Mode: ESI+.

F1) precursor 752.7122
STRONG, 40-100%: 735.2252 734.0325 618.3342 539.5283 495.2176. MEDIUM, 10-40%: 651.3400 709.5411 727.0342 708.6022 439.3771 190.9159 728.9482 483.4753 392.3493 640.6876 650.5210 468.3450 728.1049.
Best ion formula, uncertain: C47H94NO5+. tR 69.8 min.

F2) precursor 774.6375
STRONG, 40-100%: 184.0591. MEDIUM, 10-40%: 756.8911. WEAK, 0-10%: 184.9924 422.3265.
Best ion formula, uncertain: C44H89NO7P+. This scan alone may not settle the call. tR 69.5 min.

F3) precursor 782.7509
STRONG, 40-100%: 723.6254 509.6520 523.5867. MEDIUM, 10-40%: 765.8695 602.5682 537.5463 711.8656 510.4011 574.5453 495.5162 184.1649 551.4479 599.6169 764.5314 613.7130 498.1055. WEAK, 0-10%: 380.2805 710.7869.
Best ion formula, uncertain: C49H98NO5+. What was isolated is the M+2 isotope of that ion. tR 70.4 min.

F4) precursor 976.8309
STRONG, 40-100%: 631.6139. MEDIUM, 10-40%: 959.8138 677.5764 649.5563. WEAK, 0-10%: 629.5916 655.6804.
Composition C63H110NO6+; not identified further. This scan alone may not settle the call. tR 70.4 min.

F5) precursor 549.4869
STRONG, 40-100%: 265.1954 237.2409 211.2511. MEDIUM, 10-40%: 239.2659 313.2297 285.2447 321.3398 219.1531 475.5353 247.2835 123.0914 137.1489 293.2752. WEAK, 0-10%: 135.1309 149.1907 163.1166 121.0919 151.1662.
Composition C35H65O4+; not identified further. This scan alone may not settle the call. tR 69.9 min.

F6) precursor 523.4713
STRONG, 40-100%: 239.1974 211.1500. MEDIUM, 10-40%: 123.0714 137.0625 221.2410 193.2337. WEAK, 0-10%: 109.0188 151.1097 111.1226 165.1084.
Composition C33H63O4+; not identified further. This scan alone may not settle the call. tR 69.8 min.

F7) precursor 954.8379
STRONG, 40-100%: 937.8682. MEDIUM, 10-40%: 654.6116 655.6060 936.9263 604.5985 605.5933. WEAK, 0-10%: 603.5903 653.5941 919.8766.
Best ion formula, uncertain: C61H110NO6+. What was isolated is the M+2 isotope of that ion. tR 70.4 min.

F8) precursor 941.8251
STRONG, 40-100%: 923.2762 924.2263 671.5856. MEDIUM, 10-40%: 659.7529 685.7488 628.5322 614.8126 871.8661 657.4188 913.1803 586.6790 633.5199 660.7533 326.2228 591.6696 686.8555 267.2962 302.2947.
Best ion formula, uncertain: C59H109N2O6+. This ion alone may not settle the call. tR 70.0 min.

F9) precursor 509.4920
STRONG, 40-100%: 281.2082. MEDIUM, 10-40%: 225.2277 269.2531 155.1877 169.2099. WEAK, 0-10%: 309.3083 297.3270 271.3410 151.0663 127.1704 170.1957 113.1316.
Best ion formula, uncertain: C33H65O3+. This scan alone may not settle the call. Some main peaks are unassigned, so the spectrum may be mixed. tR 70.3 min.

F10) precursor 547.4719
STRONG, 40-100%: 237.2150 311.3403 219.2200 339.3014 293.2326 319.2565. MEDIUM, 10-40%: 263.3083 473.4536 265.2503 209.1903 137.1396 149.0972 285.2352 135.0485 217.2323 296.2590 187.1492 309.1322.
Composition C35H63O4+; not identified further. This scan alone may not settle the call. tR 70.5 min.

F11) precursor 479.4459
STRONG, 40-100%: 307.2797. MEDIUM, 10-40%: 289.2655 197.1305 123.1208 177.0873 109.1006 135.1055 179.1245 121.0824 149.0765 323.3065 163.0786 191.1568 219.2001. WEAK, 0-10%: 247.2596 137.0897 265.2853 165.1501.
Best ion formula, uncertain: C31H59O3+. This scan alone may not settle the call. Some main peaks are unassigned, so the spectrum may be mixed. tR 69.5 min.

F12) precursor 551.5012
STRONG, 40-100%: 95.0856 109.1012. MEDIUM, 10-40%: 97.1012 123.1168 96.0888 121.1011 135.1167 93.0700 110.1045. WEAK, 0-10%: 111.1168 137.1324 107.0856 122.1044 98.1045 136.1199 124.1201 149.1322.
Fragments with one fitting formula: 137.1324 C10H17+, 135.1167 C10H15+, 123.1168 C9H15+, 121.1011 C9H13+, 111.1168 C8H15+, 109.1012 C8H13+, 107.0856 C8H11+, 97.1012 C7H13+, 95.0856 C7H11+, 93.0700 C7H9+. Formula candidates: C35H67O4+ (71% of fragment height). tR 69.8 min.

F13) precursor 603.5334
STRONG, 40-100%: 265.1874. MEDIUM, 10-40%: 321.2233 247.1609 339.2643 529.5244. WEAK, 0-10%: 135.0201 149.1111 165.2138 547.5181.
Composition C39H71O4+; not identified further. This scan alone may not settle the call. tR 69.8 min.

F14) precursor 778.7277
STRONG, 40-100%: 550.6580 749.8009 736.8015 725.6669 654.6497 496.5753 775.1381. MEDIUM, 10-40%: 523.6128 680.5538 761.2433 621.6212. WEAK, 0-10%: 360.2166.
Best ion formula, uncertain: C49H96NO5+. This scan alone may not settle the call. tR 69.6 min.

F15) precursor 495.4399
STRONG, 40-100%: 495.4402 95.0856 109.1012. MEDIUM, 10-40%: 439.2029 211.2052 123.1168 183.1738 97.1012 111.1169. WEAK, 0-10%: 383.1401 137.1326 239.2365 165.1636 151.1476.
Best ion formula, uncertain: C31H59O4+. tR 70.4 min.
Peak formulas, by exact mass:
95.0856 C7H11+
97.1012 C7H13+
109.1012 C8H13+
111.1169 C8H15+
123.1168 C9H15+
137.1326 C10H17+
151.1476 C11H19+
165.1636 C12H21+
183.1738 C12H23O+
211.2052 C14H27O+
239.2365 C16H31O+
495.4402 C31H59O4+ (precursor)

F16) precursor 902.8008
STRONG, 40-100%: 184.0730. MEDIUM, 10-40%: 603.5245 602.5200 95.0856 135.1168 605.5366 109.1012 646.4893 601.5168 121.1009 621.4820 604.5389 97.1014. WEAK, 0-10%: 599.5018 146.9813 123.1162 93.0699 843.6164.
Fragments with one fitting formula: 135.1168 C10H15+, 123.1162 C9H15+, 121.1009 C9H13+, 109.1012 C8H13+, 97.1014 C7H13+, 95.0856 C7H11+, 93.0699 C7H9+. tR 69.6 min.

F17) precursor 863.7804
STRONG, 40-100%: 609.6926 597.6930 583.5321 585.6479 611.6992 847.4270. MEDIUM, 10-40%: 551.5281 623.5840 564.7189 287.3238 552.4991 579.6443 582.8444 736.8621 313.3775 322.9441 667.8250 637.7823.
Best ion formula, uncertain: C53H103N2O6+. This ion alone may not settle the call. tR 69.8 min.

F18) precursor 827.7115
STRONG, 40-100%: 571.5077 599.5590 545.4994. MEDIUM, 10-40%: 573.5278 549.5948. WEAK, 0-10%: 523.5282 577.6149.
Best ion formula, uncertain: C51H96NaO6+. tR 69.8 min.
Peak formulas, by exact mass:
549.5948 C38H77O+
599.5590 C37H75O5+

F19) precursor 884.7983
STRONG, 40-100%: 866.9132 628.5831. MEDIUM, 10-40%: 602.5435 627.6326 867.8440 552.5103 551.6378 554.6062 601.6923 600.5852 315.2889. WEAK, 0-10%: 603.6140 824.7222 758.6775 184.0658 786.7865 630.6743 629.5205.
Best ion formula, uncertain: C57H104NO5+. What was isolated is the M+2 isotope of that ion. tR 70.5 min.

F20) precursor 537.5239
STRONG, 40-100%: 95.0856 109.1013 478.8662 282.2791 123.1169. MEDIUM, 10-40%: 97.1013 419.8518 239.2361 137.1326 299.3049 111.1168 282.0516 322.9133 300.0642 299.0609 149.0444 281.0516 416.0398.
Fragments with one fitting formula: 137.1326 C10H17+, 123.1169 C9H15+, 111.1168 C8H15+, 109.1013 C8H13+, 97.1013 C7H13+, 95.0856 C7H11+. tR 69.6 min.

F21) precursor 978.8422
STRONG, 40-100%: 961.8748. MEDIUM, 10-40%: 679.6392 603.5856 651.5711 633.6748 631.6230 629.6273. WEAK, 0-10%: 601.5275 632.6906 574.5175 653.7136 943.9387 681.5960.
Best ion formula, uncertain: C63H110NO6+. What was isolated is the M+2 isotope of that ion. tR 70.5 min.

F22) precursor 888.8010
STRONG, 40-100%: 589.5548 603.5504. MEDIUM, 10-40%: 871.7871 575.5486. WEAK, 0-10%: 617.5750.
Best ion formula, uncertain: C56H106NO6+. tR 70.4 min.
Peak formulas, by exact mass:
589.5548 C39H73O3+

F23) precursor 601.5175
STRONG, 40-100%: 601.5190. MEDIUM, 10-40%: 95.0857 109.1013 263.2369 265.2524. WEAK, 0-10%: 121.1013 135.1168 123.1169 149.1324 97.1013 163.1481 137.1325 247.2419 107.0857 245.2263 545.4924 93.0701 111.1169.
Likely formula C39H70O5 ([M+H-H2O]+, ion C39H69O4+). tR 70.1 min.
Peak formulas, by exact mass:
93.0701 C7H9+
95.0857 C7H11+
97.1013 C7H13+
107.0857 C8H11+
109.1013 C8H13+
111.1169 C8H15+
121.1013 C9H13+
123.1169 C9H15+
135.1168 C10H15+
137.1325 C10H17+
149.1324 C11H17+
163.1481 C12H19+
245.2263 C18H29+
247.2419 C18H31+
263.2369 C18H31O+
265.2524 C18H33O+
545.4924 C36H65O3+ (C3H4O lost)
601.5190 C39H69O4+ (precursor)

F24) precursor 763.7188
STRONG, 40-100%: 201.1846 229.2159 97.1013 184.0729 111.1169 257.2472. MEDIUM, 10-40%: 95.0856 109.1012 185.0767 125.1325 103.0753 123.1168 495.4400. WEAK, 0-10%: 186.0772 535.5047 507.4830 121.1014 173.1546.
Fragments with one fitting formula: 125.1325 C9H17+, 123.1168 C9H15+, 121.1014 C9H13+, 111.1169 C8H15+, 109.1012 C8H13+, 103.0753 C5H11O2+, 97.1013 C7H13+, 95.0856 C7H11+. tR 70.5 min.

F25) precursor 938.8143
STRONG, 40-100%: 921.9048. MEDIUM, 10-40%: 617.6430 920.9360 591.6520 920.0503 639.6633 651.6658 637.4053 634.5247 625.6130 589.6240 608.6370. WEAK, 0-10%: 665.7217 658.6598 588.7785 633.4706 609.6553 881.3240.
Best ion formula, uncertain: C60H108NO6+. tR 70.3 min.

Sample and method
Species: Homo sapiens
MS platform: LTQ Orbitrap Velos
Run details: treatment: mock infection; method: lipidomics LC-MS/MS, positive mode, C18 column, LTQ Orbitrap Velos; extract: MPLEx chloroform/methanol, organic phase (lipids); material: cultured lung cells, lipid extract; time: 48 h; strain: Calu-3
Study: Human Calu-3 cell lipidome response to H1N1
Tags: omics, lipidomics, H7N9
Repository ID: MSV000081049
